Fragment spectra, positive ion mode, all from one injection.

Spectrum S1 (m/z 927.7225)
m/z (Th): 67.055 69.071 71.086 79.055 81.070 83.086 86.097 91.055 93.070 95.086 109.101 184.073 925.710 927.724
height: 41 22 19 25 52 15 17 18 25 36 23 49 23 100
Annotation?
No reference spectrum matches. Formula: undetermined. Low-mass fragments fit 109.101 C8H13+, 95.086 C7H11+, 93.070 C7H9+, 91.055 C7H7+, 86.097 C5H12N+, 83.086 C6H11+, 81.070 C6H9+, 79.055 C6H7+, 71.086 C5H11+, 69.071 C5H9+, 67.055 C5H7+. Commonly read as 91.055 (benzyl or tropylium), though other structures fit. Observed at 4.6 min.

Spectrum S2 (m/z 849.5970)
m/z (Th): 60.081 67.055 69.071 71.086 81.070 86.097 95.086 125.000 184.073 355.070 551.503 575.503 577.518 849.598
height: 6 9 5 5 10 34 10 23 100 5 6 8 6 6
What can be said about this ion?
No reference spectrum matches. Formula: undetermined. Low-mass fragments fit 95.086 C7H11+, 86.097 C5H12N+, 81.070 C6H9+, 71.086 C5H11+, 67.055 C5H7+, 60.081 C3H10N+. Observed at 4.7 min.

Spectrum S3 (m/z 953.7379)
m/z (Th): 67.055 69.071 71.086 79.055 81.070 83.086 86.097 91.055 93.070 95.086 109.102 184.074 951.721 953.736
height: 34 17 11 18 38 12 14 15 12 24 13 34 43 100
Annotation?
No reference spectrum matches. Formula: undetermined. Low-mass fragments fit 109.102 C8H13+, 95.086 C7H11+, 93.070 C7H9+, 91.055 C7H7+, 86.097 C5H12N+, 83.086 C6H11+, 81.070 C6H9+, 79.055 C6H7+, 71.086 C5H11+, 69.071 C5H9+, 67.055 C5H7+. Commonly read as 91.055 (benzyl or tropylium), though other structures fit. Observed at 4.7 min.

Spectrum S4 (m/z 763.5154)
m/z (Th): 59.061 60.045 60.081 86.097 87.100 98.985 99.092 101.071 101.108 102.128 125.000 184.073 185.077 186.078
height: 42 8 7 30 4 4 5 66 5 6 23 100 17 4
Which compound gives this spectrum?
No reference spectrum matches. Formula: undetermined. Low-mass fragments fit 102.128 C6H16N+, 101.108 C5H13N2+, 101.071 C4H9N2O+, 99.092 C5H11N2+, 86.097 C5H12N+, 60.081 C3H10N+, 60.045 C2H6NO+, 59.061 C2H7N2+. Observed at 4.8 min.

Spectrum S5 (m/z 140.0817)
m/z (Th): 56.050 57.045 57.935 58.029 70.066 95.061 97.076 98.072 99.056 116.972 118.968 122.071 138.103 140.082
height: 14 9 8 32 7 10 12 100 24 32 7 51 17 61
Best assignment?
Likely formula C6H9N3O ([M+H]+, ion C6H10N3O+). Confidence 0.86. Observed at 4.8 min.
Peak formulas, by exact mass: 140.082 C6H10N3O+ precursor; 122.071 C6H8N3+; 99.056 C4H7N2O+; 98.072 C4H8N3+; 97.076 C5H9N2+; 95.061 C5H7N2+; 70.066 C4H8N+; 58.029 C2H4NO+; 57.045 C2H5N2+; 56.050 C3H6N+

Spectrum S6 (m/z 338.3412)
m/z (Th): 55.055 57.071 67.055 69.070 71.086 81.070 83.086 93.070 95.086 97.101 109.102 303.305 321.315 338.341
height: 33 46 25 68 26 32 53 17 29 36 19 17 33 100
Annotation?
Likely formula C22H43NO ([M+H]+, ion C22H44NO+). Class: Fatty Acyls. Confidence 0.91. Observed at 4.9 min.
Peak formulas, by exact mass: 338.341 C22H44NO+ precursor; 321.315 C22H41O+; 303.305 C22H39+; 109.102 C8H13+; 97.101 C7H13+; 95.086 C7H11+; 93.070 C7H9+; 83.086 C6H11+; 81.070 C6H9+; 71.086 C5H11+; 69.070 C5H9+; 67.055 C5H7+; 57.071 C4H9+; 55.055 C4H7+

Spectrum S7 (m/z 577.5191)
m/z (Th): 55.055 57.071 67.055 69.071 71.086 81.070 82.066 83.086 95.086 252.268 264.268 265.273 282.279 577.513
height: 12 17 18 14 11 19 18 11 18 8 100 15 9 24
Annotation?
Ion formula probably C37H69O4+. Observed at 5.2 min.

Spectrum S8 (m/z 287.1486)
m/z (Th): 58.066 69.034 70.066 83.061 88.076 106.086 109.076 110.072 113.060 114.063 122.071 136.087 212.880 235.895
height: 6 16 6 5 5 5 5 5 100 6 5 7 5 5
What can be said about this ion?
[M+H]+ of C14H22O6; best candidate, uncertain: C=C(C)C(=O)OCCOCCOCCOC(=O)C(=C)C. Confidence 0.57. Observed at 5.2 min.
Peak formulas, by exact mass: 113.060 C6H9O2+; 69.034 C4H5O+
Candidates for C14H22O6 [M+H]+, with the chance of each: C=C(C)C(=O)OCCOCCOCCOC(=O)C(=C)C (0.57); something else (0.43)

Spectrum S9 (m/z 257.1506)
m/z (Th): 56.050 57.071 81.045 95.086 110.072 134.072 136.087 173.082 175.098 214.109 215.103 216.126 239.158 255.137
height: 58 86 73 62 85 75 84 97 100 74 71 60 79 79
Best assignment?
Ion formula probably C13H17N6+. Another ion of the same compound would help confirm this. Confidence 0.89. Observed at 5.3 min.
Peak formulas, by exact mass: 214.109 C11H12N5+; 175.098 C9H11N4+; 173.082 C9H9N4+; 136.087 C7H10N3+; 134.072 C7H8N3+; 110.072 C5H8N3+; 95.086 C7H11+; 81.045 C4H5N2+; 57.071 C4H9+; 56.050 C3H6N+

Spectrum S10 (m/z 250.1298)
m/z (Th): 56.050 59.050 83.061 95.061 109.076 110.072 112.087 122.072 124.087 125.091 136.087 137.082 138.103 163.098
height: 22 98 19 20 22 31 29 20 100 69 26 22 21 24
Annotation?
Ion formula probably C11H16N5O2+. Another ion of the same compound would help confirm this. Confidence 0.85. Observed at 5.3 min.
Peak formulas, by exact mass: 163.098 C8H11N4+; 138.103 C7H12N3+; 137.082 C6H9N4+; 136.087 C7H10N3+; 124.087 C6H10N3+; 122.072 C6H8N3+; 112.087 C5H10N3+; 110.072 C5H8N3+; 109.076 C6H9N2+; 95.061 C5H7N2+; 83.061 C4H7N2+; 59.050 C3H7O+; 56.050 C3H6N+

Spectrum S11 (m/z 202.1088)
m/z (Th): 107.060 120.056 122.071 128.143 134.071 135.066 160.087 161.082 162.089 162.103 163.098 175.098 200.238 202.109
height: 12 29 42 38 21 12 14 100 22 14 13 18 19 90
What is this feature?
Composition C10H12N5+; not identified further. This scan alone may not settle the call. Confidence 0.96. Observed at 5.6 min.
Peak formulas, by exact mass: 202.109 C10H12N5+ precursor; 175.098 C9H11N4+; 163.098 C8H11N4+; 162.103 C9H12N3+; 161.082 C8H9N4+; 160.087 C9H10N3+; 135.066 C6H7N4+; 134.071 C7H8N3+; 122.071 C6H8N3+; 120.056 C6H6N3+; 107.060 C6H7N2+

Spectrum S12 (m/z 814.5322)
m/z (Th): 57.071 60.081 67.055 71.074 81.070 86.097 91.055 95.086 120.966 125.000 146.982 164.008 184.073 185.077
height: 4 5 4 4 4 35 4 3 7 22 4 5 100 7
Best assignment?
Ion formula probably C45H78NNaO8P+. Class: Glycerophospholipids. Another ion of the same compound would help confirm this. Confidence 0.88. Observed at 5.6 min.
Peak formulas, by exact mass: 164.008 C2H8NNaO4P+; 86.097 C5H12N+; 67.055 C5H7+; 60.081 C3H10N+

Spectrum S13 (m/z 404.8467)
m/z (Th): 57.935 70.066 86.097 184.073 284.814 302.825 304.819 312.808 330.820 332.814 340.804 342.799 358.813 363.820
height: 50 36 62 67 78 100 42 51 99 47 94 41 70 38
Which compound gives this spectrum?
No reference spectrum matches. Formula: undetermined. Low-mass fragments fit 86.097 C5H12N+, 70.066 C4H8N+. Commonly read as 70.066 (proline immonium), though other structures fit. Observed at 5.7 min.

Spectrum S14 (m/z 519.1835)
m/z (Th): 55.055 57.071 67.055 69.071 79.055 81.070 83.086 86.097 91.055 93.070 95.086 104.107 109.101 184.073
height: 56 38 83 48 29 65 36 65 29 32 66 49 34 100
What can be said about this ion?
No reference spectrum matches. Formula: undetermined. Low-mass fragments fit 109.101 C8H13+, 104.107 C5H14NO+, 95.086 C7H11+, 93.070 C7H9+, 91.055 C7H7+, 86.097 C5H12N+, 83.086 C6H11+, 81.070 C6H9+, 79.055 C6H7+, 69.071 C5H9+, 67.055 C5H7+, 57.071 C4H9+, 55.055 C4H7+. Commonly read as 104.107 (choline), 91.055 (benzyl or tropylium), though other structures fit. Observed at 5.7 min.

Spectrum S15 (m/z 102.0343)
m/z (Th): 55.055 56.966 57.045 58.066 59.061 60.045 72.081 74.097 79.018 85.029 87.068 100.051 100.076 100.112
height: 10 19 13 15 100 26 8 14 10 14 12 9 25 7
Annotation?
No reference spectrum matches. Formula: undetermined. Observed at 5.7 min.

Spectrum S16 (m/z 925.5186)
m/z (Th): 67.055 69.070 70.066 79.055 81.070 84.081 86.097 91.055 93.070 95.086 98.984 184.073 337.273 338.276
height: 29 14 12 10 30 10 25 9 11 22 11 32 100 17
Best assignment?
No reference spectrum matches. Formula: undetermined. Low-mass fragments fit 95.086 C7H11+, 93.070 C7H9+, 91.055 C7H7+, 86.097 C5H12N+, 84.081 C5H10N+, 81.070 C6H9+, 79.055 C6H7+, 70.066 C4H8N+, 69.070 C5H9+, 67.055 C5H7+. Observed at 5.7 min.

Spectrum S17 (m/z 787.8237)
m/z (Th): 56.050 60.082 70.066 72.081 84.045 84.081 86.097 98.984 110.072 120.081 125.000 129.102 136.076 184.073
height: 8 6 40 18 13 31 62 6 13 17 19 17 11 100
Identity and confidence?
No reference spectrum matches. Formula: undetermined. Low-mass fragments fit 120.081 C8H10N+, 110.072 C5H8N3+, 86.097 C5H12N+, 84.081 C5H10N+, 84.045 C4H6NO+, 72.081 C4H10N+, 70.066 C4H8N+, 60.082 C3H10N+, 56.050 C3H6N+. Commonly read as 120.081 (phenylalanine immonium), 84.081 (lysine or pipecolate immonium), 70.066 (proline immonium), though other structures fit. Observed at 5.9 min.

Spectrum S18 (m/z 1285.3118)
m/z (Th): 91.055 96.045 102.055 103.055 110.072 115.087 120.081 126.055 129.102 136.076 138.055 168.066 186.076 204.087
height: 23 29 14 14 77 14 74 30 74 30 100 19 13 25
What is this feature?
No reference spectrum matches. Formula: undetermined. Low-mass fragments fit 120.081 C8H10N+, 115.087 C5H11N2O+, 110.072 C5H8N3+, 103.055 C8H7+, 102.055 C4H8NO2+, 96.045 C5H6NO+, 91.055 C7H7+. Commonly read as 120.081 (phenylalanine immonium), 110.072 (histidine immonium), 91.055 (benzyl or tropylium), though other structures fit. Observed at 5.9 min.

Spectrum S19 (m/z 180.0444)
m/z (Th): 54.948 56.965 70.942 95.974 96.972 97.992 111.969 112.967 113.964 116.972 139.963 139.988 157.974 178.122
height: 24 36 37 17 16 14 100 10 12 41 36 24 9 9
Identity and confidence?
Reads as inorganic or metal-containing ion. Confidence 0.80. Observed at 6.0 min.

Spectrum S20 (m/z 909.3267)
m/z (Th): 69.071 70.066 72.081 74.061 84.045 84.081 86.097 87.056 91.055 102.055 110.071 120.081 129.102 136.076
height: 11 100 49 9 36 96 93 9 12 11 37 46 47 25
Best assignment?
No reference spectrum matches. Formula: undetermined. Low-mass fragments fit 120.081 C8H10N+, 110.071 C5H8N3+, 102.055 C4H8NO2+, 91.055 C7H7+, 87.056 C3H7N2O+, 86.097 C5H12N+, 84.081 C5H10N+, 84.045 C4H6NO+, 74.061 C3H8NO+, 72.081 C4H10N+, 70.066 C4H8N+, 69.071 C5H9+. Commonly read as 120.081 (phenylalanine immonium), 110.071 (histidine immonium), 84.081 (lysine or pipecolate immonium), though other structures fit. Observed at 6.0 min.

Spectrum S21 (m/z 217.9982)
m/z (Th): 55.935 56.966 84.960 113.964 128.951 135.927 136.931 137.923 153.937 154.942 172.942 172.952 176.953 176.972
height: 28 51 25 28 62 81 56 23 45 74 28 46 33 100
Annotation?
Reads as inorganic or metal-containing ion. Confidence 0.80. Observed at 6.0 min.

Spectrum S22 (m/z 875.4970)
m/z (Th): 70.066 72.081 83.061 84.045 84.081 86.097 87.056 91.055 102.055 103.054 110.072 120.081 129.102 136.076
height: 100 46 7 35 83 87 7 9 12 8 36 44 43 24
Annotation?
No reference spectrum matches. Formula: undetermined. Low-mass fragments fit 120.081 C8H10N+, 110.072 C5H8N3+, 103.054 C8H7+, 102.055 C4H8NO2+, 91.055 C7H7+, 87.056 C3H7N2O+, 86.097 C5H12N+, 84.081 C5H10N+, 84.045 C4H6NO+, 83.061 C4H7N2+, 72.081 C4H10N+, 70.066 C4H8N+. Commonly read as 120.081 (phenylalanine immonium), 110.072 (histidine immonium), 84.081 (lysine or pipecolate immonium), though other structures fit. Observed at 6.0 min.

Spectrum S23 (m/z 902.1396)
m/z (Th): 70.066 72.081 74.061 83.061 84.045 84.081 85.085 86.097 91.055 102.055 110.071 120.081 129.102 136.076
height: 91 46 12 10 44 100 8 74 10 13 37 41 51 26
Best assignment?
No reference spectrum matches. Formula: undetermined. Low-mass fragments fit 120.081 C8H10N+, 110.071 C5H8N3+, 102.055 C4H8NO2+, 91.055 C7H7+, 86.097 C5H12N+, 84.081 C5H10N+, 84.045 C4H6NO+, 83.061 C4H7N2+, 74.061 C3H8NO+, 72.081 C4H10N+, 70.066 C4H8N+. Commonly read as 120.081 (phenylalanine immonium), 110.071 (histidine immonium), 86.097 (leucine or isoleucine immonium), though other structures fit. Observed at 6.0 min.

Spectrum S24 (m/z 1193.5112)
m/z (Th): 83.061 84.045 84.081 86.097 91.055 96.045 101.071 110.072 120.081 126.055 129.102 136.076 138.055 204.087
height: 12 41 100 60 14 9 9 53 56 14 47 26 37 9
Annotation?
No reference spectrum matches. Formula: undetermined. Low-mass fragments fit 120.081 C8H10N+, 110.072 C5H8N3+, 101.071 C4H9N2O+, 96.045 C5H6NO+, 91.055 C7H7+, 86.097 C5H12N+, 84.081 C5H10N+, 84.045 C4H6NO+, 83.061 C4H7N2+. Commonly read as 120.081 (phenylalanine immonium), 110.072 (histidine immonium), 86.097 (leucine or isoleucine immonium), though other structures fit. Observed at 6.0 min.

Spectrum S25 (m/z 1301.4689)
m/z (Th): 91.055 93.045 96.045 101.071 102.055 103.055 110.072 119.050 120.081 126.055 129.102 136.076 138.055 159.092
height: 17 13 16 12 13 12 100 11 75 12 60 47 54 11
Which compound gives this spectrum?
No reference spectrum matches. Formula: undetermined. Low-mass fragments fit 159.092 C10H11N2+, 120.081 C8H10N+, 110.072 C5H8N3+, 103.055 C8H7+, 102.055 C4H8NO2+, 101.071 C4H9N2O+, 96.045 C5H6NO+, 93.045 C5H5N2+, 91.055 C7H7+. Commonly read as 120.081 (phenylalanine immonium), 110.072 (histidine immonium), 91.055 (benzyl or tropylium), though other structures fit. Observed at 6.1 min.

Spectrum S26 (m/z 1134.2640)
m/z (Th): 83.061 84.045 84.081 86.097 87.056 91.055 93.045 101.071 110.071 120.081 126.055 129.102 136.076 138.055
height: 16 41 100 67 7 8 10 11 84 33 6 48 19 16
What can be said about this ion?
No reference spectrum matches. Formula: undetermined. Low-mass fragments fit 136.076 C8H10NO+, 120.081 C8H10N+, 110.071 C5H8N3+, 101.071 C4H9N2O+, 93.045 C5H5N2+, 91.055 C7H7+, 87.056 C3H7N2O+, 86.097 C5H12N+, 84.081 C5H10N+, 84.045 C4H6NO+, 83.061 C4H7N2+. Commonly read as 136.076 (tyrosine immonium), 120.081 (phenylalanine immonium), 110.071 (histidine immonium), though other structures fit. Observed at 6.1 min.

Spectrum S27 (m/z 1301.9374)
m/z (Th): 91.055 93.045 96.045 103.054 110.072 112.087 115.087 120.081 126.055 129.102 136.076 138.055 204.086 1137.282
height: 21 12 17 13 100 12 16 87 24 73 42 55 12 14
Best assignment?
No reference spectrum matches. Formula: undetermined. Low-mass fragments fit 120.081 C8H10N+, 115.087 C5H11N2O+, 112.087 C5H10N3+, 110.072 C5H8N3+, 103.054 C8H7+, 96.045 C5H6NO+, 93.045 C5H5N2+, 91.055 C7H7+. Commonly read as 120.081 (phenylalanine immonium), 110.072 (histidine immonium), 91.055 (benzyl or tropylium), though other structures fit. Observed at 6.1 min.

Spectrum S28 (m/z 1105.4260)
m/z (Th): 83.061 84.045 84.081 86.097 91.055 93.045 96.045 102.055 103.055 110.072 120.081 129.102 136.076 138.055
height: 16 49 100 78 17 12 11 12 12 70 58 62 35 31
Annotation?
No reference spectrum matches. Formula: undetermined. Low-mass fragments fit 120.081 C8H10N+, 110.072 C5H8N3+, 103.055 C8H7+, 102.055 C4H8NO2+, 96.045 C5H6NO+, 93.045 C5H5N2+, 91.055 C7H7+, 86.097 C5H12N+, 84.081 C5H10N+, 84.045 C4H6NO+, 83.061 C4H7N2+. Commonly read as 120.081 (phenylalanine immonium), 110.072 (histidine immonium), 91.055 (benzyl or tropylium), though other structures fit. Observed at 6.1 min.

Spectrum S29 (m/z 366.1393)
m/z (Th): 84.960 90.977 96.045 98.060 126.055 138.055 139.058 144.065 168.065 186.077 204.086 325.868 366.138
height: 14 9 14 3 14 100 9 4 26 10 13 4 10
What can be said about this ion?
[M+H-H2O]+ of C14H25NO11; a weak lead is Gal.beta.1-4GlcNAc, CC(=O)NC1C(O)OC(CO)C(OC2OC(CO)C(O)C(O)C2O)C1O or something close to it. Class: Organooxygen compounds. Confidence 0.51. Observed at 6.1 min.
Peak formulas, by exact mass: 366.138 C14H24NO10+ precursor; 186.077 C8H12NO4+; 168.065 C8H10NO3+; 144.065 C6H10NO3+; 138.055 C7H8NO2+; 126.055 C6H8NO2+; 96.045 C5H6NO+
Candidates for C14H25NO11 [M+H-H2O]+, with the chance of each: Gal.beta.1-4GlcNAc, CC(=O)NC1C(O)OC(CO)C(OC2OC(CO)C(O)C(O)C2O)C1O (0.51); Glycan Lacto-N-biose, CC(=O)NC1C(O)OC(CO)C(O)C1OC1OC(CO)C(O)C(O)C1O (0.06); something else (0.43)

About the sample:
Sample origin: Mus musculus
Acquired on: Q Exactive
Extract: methanol-water (1:1)
Latitude and longitude as deposited: 35.19 N, 97.44 W
Material: heart slices
Method: C8 column, positive mode, Q Exactive
Data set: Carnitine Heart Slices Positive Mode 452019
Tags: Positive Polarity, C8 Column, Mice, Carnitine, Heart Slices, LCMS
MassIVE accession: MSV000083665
